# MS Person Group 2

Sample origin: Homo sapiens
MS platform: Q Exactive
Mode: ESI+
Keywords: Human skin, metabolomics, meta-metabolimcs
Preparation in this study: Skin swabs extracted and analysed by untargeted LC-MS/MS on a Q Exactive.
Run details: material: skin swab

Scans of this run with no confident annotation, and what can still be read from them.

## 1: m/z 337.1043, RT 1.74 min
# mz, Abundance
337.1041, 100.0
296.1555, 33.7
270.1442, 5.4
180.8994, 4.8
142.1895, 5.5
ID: The ion is C18H18NaO5+. Another ion of the same compound would help confirm this.

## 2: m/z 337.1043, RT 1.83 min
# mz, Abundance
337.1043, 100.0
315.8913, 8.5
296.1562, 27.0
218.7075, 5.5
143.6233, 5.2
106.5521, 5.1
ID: The ion is C18H18NaO5+. Another ion of the same compound would help confirm this.

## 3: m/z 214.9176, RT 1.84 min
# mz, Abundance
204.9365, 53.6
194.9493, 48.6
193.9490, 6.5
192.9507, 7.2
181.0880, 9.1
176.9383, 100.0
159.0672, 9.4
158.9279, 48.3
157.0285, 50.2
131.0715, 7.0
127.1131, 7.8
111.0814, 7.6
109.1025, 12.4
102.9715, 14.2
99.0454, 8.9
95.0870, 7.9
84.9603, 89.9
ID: Reads as inorganic or metal-containing ion. Estimated probability 0.80.
